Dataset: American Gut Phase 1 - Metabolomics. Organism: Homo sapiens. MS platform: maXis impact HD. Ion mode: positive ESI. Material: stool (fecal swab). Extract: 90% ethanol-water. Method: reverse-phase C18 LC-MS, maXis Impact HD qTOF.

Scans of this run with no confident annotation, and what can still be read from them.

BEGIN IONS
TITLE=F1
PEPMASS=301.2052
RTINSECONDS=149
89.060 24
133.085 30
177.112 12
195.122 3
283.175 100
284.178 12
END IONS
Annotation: Low-mass fragments fit 89.060 C4H9O2+. Possible markers: 89.060 (polyethylene glycol unit). Formula: undetermined. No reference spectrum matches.

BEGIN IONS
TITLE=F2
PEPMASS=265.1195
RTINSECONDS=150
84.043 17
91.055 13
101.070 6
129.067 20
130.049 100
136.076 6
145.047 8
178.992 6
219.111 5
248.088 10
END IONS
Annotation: Low-mass fragments fit 136.076 C8H10NO+, 130.049 C5H8NO3+, 101.070 C4H9N2O+. Formula: undetermined. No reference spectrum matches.

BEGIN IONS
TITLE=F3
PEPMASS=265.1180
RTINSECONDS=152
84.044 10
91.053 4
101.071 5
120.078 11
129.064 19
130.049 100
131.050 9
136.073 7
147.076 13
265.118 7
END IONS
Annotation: Ion formula probably C13H17N2O4+. This ion alone may not settle the call. (p = 0.79).
Peak assignments: 265.118 C13H17N2O4+ precursor | 147.076 C5H11N2O3+ | 130.049 C5H8NO3+ | 101.071 C4H9N2O+ | 91.053 C7H7+ | 84.044 C4H6NO+

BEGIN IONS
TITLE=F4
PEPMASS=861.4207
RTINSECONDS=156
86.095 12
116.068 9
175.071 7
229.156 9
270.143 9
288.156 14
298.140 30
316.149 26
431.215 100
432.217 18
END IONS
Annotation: Ion formula probably C36H61N8O16+. This ion alone may not settle the call. (p = 0.51).
Peak assignments: 431.215 C23H31N2O6+ | 316.149 C13H22N3O6+ | 298.140 C14H16N7O+ | 288.156 C13H18N7O+ | 270.143 C12H20N3O4+ | 175.071 C6H11N2O4+ | 86.095 C5H12N+

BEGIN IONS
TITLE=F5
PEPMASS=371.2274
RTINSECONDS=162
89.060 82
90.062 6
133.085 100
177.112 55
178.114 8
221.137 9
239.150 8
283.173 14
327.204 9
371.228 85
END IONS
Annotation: Likely Octaethylene glycol, OCCOCCOCCOCCOCCOCCOCCOCCO (C16H34O9, [M+H]+). Likely class: Organooxygen compounds. (p = 0.88).
Peak assignments: 371.228 C16H35O9+ precursor | 283.173 C12H27O7+ from *OCCOCCOCCOCCOCCOCCO | 221.137 C10H21O5+ from *CCOCCOCCOCCOCCO | 177.112 C8H17O4+ from *CCOCCOCCOCCO | 133.085 C6H13O3+ from *CCOCCOCCO | 89.060 C4H9O2+ from *CCOCCO
Possible structures for C16H34O9 [M+H]+ (probability): Octaethylene glycol, OCCOCCOCCOCCOCCOCCOCCOCCO, p=0.88 | something else, p=0.12

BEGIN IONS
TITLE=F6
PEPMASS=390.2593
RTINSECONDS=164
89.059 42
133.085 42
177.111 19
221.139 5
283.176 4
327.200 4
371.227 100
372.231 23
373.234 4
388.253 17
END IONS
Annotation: Low-mass fragments fit 133.085 C6H13O3+, 89.059 C4H9O2+. Possible markers: 133.085 (polyethylene glycol unit), 89.059 (polyethylene glycol unit). Formula: undetermined. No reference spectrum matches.

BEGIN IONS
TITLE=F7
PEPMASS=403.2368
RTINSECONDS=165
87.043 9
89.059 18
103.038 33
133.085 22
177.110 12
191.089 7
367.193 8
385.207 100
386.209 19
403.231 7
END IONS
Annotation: Probably not a sample metabolite as such: magnesium adduct ion, MgC14H36N4O6Na+. (p = 0.73)

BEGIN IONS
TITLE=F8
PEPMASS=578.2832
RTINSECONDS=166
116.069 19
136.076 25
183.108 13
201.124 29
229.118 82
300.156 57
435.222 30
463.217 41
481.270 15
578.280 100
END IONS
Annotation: Ion formula probably C27H40N5O9+. A better scan would help confirm this. (p = 0.79).
Peak assignments: 578.280 C27H40N5O9+ precursor | 463.217 C22H31N4O7+ | 435.222 C21H31N4O6+ | 229.118 C10H17N2O4+ | 183.108 C4H15N4O4+ | 136.076 C8H10NO+ | 116.069 C5H10NO2+
Possible structures for C27H39N5O9 [M+H]+ (probability): CC(NC(=O)C(NC(=O)C(N)CCC(=O)O)C(C)C)C(=O)NC(Cc1ccc(O)cc1)C(=O)N1CCCC1C(=O)O (in silico), p=0.06 | CC(NC(=O)C(CCC(=O)O)NC(=O)C(N)C(C)C)C(=O)NC(Cc1ccc(O)cc1)C(=O)N1CCCC1C(=O)O (in silico), p=0.04 | CC(C)CC(NC(=O)C(CC(=O)O)NC(=O)C(N)Cc1ccc(O)cc1)C(=O)NC(C)C(=O)N1CCCC1C(=O)O, p=0.04 | something else, p=0.86

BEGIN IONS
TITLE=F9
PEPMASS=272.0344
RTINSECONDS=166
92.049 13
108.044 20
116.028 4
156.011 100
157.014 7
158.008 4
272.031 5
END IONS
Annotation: Likely sulfamethizole, Cc1nnc(NS(=O)(=O)c2ccc(N)cc2)s1 (C9H10N4O2S2, [M+H]+). What was isolated is the M+1 isotope of that ion. (p = 0.76)

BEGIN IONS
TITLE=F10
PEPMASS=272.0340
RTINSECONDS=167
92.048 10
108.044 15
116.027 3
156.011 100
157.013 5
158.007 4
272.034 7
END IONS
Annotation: [M+H]+ of C9H10N4O2S2; best candidate, uncertain: sulfamethizole, Cc1nnc(NS(=O)(=O)c2ccc(N)cc2)s1. What was isolated is the M+1 isotope of that ion. (p = 0.61)

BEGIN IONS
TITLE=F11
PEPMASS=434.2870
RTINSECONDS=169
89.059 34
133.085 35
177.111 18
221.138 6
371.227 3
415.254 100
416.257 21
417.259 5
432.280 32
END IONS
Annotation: Low-mass fragments fit 133.085 C6H13O3+, 89.059 C4H9O2+. Possible markers: 133.085 (polyethylene glycol unit), 89.059 (polyethylene glycol unit). Formula: undetermined. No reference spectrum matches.

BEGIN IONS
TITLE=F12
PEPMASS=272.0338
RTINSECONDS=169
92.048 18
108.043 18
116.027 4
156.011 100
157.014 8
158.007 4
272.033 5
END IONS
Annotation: Ranked ion formulas (unconfirmed): C9H10N3O5S+ (59% of fragment height). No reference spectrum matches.

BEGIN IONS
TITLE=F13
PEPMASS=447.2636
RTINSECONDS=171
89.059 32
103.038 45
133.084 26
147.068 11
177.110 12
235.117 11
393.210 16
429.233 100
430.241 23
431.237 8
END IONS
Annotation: Low-mass fragments fit 103.038 C4H7O3+, 89.059 C4H9O2+. Possible markers: 89.059 (polyethylene glycol unit). Formula: undetermined. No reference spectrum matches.

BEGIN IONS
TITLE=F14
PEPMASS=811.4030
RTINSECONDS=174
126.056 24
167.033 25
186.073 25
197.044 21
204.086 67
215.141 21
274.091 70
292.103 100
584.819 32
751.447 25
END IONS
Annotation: Formula: undetermined. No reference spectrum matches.

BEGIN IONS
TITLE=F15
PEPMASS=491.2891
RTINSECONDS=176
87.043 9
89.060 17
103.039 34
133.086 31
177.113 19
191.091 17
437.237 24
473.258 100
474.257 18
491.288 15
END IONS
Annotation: Low-mass fragments fit 133.086 C6H13O3+, 103.039 C4H7O3+, 87.043 C4H7O2+. Possible markers: 133.086 (polyethylene glycol unit). Formula: undetermined. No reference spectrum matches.
